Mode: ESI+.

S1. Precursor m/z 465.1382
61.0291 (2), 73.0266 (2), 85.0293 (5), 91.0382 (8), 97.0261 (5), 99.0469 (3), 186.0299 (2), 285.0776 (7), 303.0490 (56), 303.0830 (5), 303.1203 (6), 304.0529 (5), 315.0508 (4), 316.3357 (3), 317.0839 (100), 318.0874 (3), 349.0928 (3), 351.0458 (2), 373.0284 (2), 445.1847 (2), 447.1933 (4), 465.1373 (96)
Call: Likely formula C20H26O11 ([M+Na]+, ion C20H26NaO11+). Elutes at 238 s.
Peak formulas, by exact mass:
- 85.0293: C4H5O2+
- 97.0261: C3H6NaO2+
- 303.0490: C13H12NaO7+
- 303.0830: C14H16NaO6+
- 303.1203: C15H20NaO5+
- 317.0839: C11H18NaO9+
- 465.1373: precursor
Candidates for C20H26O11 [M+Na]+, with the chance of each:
- O=C(C=Cc1ccccc1)OC1OC(COC2OCC(O)C(O)C2O)C(O)C(O)C1O: 16%
- 1-O-E-Cinnamoyl-(6-arabinosylglucose), O=C(C=Cc1ccccc1)OC1OC(COC2OC(CO)C(O)C2O)C(O)C(O)C1O: 6%
- not listed: 78%

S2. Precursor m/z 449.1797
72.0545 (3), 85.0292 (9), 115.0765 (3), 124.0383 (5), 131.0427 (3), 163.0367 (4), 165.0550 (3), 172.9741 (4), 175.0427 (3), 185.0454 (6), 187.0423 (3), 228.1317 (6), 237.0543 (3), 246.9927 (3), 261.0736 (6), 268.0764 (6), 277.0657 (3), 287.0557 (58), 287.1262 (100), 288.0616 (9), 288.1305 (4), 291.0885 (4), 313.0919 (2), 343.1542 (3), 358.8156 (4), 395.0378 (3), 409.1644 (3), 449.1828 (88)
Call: Losses from the precursor: C6H10O5 to 287.1262. Low-mass fragments fit 85.0292 C4H5O2+. Formula: undetermined. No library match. Elutes at 244 s.

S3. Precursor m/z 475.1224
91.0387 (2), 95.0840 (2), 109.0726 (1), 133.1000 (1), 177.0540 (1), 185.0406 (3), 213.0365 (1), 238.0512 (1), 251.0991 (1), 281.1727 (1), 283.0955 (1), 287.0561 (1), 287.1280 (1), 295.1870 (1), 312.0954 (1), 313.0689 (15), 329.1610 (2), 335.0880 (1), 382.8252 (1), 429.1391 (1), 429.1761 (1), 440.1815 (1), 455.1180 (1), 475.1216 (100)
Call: Ion formula probably C21H24NaO11+. Elutes at 246 s.
Peak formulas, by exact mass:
- 91.0387: C3H7O3+
- 177.0540: C10H9O3+
- 213.0365: C7H10NaO6+
- 287.0561: C15H11O6+
- 287.1280: C17H19O4+
- 313.0689: C15H14NaO6+
- 335.0880: C18H16NaO5+
- 475.1216: precursor

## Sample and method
Study design: Pooled quality control sample made from 199 apple fruit samples was analysed by data-dependent iterative MS/MS to support metabolite annotation. Runs differ only in collision energy (20 eV or 40 eV) with five injections each.
Preparation in this study: Apple peel and flesh extracted together with methanol; reverse-phase C18 LC, Agilent 6545 Q-TOF, positive ESI, iterative data-dependent MS/MS at 20 and 40 eV collision energy.
Run type: pooled QC
Method: positive ESI, C18, iterative data-dependent MS/MS, collision energy 20 eV
Data set: Apple Fruit Methanolic Extraction of Metabolites - Data Dependent LC-MSMS
Repository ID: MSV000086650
